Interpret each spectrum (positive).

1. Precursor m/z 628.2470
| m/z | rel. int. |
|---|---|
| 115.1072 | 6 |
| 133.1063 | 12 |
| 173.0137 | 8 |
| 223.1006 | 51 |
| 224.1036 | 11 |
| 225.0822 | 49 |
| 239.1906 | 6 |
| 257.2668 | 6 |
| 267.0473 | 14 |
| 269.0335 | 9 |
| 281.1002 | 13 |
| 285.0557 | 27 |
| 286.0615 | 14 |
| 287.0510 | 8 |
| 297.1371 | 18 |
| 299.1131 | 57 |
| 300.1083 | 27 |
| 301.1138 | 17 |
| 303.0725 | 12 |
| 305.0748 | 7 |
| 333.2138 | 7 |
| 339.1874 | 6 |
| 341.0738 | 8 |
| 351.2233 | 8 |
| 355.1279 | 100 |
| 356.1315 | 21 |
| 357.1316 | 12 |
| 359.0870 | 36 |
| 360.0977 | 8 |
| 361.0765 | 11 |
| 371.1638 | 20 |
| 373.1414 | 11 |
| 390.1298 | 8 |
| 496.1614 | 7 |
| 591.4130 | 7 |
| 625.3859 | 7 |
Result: Likely siloxane background ion. A better scan would help confirm this. Estimated probability 0.93. Retention time: 12.3 min.

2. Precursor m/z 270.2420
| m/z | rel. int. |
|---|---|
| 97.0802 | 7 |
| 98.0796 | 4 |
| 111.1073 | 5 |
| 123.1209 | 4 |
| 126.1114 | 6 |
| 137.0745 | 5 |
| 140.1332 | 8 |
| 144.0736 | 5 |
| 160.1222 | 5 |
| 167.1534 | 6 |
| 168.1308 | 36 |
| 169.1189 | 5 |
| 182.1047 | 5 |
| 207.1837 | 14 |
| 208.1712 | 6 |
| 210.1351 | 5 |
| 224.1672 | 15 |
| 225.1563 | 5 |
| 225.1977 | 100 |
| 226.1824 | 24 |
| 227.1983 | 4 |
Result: Tentative composition C16H32NO2+. A better scan would help confirm this. Some main peaks are unassigned, so the spectrum may be mixed. Retention time: 12.6 min.

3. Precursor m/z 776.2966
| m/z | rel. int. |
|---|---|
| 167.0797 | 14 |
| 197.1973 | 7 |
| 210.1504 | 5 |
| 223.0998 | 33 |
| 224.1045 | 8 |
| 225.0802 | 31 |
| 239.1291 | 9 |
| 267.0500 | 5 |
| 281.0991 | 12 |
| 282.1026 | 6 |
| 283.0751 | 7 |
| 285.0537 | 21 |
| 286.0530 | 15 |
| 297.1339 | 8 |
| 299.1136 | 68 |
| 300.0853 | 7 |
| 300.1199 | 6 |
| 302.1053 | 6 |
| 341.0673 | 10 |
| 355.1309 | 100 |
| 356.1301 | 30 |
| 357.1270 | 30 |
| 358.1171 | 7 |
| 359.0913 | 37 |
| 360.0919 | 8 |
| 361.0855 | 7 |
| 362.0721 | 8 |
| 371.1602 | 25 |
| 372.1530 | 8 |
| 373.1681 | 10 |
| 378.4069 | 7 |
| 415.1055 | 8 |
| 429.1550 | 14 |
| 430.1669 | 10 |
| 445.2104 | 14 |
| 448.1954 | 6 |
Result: Likely siloxane background ion. A better scan would help confirm this. Estimated probability 0.74. Retention time: 12.7 min.

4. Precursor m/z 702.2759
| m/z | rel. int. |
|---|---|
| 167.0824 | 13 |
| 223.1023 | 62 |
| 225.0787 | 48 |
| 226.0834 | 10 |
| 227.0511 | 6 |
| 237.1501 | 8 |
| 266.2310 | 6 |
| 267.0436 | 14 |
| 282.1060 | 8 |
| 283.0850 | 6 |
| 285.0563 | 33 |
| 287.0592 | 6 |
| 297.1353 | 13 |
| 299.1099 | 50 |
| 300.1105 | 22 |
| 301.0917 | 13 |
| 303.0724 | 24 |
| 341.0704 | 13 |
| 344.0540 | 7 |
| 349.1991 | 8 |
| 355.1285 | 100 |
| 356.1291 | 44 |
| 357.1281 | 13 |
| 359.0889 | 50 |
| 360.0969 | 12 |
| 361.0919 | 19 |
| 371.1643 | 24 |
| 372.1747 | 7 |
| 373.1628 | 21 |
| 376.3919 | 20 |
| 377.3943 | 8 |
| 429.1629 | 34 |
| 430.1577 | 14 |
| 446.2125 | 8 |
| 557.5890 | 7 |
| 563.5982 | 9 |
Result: Likely siloxane background ion. A better scan would help confirm this. Estimated probability 0.74. Retention time: 12.8 min.

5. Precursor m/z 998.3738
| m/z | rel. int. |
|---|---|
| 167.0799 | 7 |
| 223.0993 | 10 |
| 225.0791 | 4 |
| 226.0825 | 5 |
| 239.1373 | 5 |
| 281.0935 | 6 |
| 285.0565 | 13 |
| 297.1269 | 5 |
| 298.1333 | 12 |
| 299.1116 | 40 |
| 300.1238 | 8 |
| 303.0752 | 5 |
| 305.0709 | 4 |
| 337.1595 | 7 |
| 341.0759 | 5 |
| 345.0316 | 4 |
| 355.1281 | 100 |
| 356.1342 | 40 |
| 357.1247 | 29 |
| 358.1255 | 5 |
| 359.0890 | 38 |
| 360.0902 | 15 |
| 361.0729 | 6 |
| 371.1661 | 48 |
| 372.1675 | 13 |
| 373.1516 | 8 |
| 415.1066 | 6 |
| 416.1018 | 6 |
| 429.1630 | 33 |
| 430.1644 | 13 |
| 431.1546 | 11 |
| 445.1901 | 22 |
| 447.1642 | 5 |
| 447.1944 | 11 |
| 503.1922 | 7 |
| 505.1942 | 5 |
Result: Likely siloxane background ion. A better scan would help confirm this. Estimated probability 0.87. Retention time: 13.5 min.

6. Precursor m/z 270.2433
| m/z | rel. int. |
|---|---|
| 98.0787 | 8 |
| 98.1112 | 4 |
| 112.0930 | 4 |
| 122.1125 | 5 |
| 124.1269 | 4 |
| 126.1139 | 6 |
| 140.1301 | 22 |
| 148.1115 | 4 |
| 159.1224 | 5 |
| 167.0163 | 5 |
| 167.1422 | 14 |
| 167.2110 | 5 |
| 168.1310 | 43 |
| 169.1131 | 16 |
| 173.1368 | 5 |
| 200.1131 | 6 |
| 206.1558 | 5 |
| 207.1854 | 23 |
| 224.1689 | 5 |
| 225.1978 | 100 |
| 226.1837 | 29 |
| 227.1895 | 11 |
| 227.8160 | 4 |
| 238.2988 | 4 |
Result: Tentative composition C16H32NO2+. A better scan would help confirm this. Some main peaks are unassigned, so the spectrum may be mixed. Retention time: 13.5 min.

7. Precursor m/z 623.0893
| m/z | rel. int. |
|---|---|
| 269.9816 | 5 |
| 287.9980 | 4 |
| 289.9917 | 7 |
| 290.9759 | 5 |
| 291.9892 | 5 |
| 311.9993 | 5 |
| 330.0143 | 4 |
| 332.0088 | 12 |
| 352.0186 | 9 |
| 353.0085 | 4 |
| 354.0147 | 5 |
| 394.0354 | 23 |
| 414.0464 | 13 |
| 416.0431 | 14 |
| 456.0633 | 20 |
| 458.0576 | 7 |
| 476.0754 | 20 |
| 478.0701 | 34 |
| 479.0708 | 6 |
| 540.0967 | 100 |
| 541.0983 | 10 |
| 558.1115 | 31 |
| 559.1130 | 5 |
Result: Formula candidates: C18H29N2O18P2+ (100% of fragment height). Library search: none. Retention time: 15.0 min.

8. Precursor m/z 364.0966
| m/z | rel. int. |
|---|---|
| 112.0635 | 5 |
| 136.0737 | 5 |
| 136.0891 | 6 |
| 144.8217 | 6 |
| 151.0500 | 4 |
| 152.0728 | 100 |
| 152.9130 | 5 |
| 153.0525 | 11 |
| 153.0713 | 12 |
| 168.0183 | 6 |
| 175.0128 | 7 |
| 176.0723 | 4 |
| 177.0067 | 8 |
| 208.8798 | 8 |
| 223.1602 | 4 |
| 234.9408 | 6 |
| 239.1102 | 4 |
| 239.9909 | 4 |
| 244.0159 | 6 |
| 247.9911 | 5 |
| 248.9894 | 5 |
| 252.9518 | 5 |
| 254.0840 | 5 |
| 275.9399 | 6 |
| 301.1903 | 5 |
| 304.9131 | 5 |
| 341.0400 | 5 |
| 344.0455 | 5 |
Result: Formula candidates: C16H18N3O5S+ (63% of fragment height). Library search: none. Retention time: 16.2 min.

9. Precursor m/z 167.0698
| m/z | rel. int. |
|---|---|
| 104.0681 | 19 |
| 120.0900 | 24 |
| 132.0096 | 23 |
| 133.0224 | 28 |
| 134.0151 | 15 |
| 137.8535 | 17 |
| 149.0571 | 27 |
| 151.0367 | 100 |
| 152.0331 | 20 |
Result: Tentative composition C9H11O3+. Some main peaks are unassigned, so the spectrum may be mixed. Retention time: 18.3 min.

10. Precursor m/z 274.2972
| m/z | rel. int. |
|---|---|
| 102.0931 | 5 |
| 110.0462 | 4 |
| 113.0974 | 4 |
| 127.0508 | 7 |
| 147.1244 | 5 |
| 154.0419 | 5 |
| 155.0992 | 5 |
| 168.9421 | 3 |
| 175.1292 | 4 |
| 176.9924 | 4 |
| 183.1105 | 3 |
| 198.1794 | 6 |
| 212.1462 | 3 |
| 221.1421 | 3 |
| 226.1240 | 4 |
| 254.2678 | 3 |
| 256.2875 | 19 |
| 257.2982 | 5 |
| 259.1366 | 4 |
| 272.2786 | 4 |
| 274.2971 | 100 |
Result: Mass differences fit H2O to 256.2875. No formula scored well. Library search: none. Retention time: 18.5 min.

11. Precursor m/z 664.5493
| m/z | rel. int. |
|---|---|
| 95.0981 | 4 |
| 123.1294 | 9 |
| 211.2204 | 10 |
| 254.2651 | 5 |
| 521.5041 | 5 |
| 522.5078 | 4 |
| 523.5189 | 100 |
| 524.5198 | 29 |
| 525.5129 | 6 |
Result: Formula candidates: C40H74NO6+ (63% of fragment height). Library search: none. Retention time: 19.4 min.

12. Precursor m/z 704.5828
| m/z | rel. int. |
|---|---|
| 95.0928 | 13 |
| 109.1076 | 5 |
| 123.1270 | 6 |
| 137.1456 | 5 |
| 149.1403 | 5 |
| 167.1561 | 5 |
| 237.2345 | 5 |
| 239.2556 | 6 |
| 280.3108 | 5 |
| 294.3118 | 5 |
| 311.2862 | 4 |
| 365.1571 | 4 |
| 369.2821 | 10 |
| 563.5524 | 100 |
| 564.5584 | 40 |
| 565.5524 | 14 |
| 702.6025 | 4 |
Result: Tentative composition C43H78NO6+. Estimated probability 0.55. Retention time: 19.6 min.
Peak formulas, by exact mass: m/z 369.2821 C25H37O2+ | m/z 563.5524 C41H71+ | m/z 565.5524 C37H73O3+

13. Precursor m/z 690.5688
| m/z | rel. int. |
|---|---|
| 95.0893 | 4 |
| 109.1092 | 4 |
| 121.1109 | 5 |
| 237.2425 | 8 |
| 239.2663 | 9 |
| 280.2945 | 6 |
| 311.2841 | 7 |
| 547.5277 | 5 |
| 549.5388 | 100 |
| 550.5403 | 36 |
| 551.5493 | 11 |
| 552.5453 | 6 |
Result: Formula candidates: C42H76NO6+ (54% of fragment height). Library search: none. Retention time: 19.6 min.

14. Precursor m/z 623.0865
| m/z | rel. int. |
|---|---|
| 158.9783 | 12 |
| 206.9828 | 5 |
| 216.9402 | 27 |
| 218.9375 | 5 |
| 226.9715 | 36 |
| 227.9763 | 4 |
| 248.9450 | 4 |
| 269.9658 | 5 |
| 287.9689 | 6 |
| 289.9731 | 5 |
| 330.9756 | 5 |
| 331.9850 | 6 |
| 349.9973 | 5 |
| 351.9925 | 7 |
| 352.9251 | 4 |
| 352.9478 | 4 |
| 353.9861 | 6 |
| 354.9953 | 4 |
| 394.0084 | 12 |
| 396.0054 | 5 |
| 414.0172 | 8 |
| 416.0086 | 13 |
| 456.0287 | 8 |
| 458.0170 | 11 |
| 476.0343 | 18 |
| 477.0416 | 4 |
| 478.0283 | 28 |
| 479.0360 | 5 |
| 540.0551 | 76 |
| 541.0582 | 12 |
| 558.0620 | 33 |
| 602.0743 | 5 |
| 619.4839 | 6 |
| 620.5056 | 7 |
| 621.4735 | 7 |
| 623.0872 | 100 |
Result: Formula candidates: C18H29N2O18P2+ (90% of fragment height). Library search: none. Retention time: 20.2 min.

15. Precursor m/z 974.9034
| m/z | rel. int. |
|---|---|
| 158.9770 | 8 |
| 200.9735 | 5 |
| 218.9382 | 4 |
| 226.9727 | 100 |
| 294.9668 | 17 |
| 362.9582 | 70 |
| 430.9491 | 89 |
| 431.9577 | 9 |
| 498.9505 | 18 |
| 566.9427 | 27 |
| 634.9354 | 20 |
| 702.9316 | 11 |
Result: Tentative composition C62H120NO6+. A better scan would help confirm this. Some main peaks are unassigned, so the spectrum may be mixed. Retention time: 20.3 min.

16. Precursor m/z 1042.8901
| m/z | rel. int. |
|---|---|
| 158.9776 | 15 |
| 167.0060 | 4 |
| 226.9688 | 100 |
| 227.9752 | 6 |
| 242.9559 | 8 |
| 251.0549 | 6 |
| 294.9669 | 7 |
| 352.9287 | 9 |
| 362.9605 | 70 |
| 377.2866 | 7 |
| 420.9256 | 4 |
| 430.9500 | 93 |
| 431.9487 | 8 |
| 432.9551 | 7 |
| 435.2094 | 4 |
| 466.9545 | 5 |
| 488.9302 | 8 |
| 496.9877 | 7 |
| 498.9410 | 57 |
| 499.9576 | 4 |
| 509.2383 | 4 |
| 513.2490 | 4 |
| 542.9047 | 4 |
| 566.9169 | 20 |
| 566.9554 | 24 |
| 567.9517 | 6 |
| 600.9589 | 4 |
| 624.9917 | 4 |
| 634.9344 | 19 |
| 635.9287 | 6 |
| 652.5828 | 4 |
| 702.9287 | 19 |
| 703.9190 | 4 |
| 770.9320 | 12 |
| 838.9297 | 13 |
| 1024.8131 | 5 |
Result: Tentative composition C63H121NNaO8+. Another ion of the same compound would help confirm this. Some main peaks are unassigned, so the spectrum may be mixed. Retention time: 20.3 min.

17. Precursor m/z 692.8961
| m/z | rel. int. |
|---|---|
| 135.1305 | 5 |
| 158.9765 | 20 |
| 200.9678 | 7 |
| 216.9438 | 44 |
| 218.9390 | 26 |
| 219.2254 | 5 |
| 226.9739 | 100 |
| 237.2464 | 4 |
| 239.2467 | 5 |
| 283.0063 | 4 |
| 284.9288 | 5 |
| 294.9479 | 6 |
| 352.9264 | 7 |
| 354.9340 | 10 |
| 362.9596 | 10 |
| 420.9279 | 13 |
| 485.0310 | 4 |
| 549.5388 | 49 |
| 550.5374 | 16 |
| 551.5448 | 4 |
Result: Likely inorganic or metal-containing ion. Estimated probability 0.80. Retention time: 20.3 min.

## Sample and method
Species named by the depositors: Colostethus panamansis
MS platform: maXis
Study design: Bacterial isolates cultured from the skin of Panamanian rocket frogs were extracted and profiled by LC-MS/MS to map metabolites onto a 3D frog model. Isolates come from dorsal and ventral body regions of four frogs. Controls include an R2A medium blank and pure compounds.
Setting: dorsal skin
Medium: R2A broth
Extract: ethyl acetate
Data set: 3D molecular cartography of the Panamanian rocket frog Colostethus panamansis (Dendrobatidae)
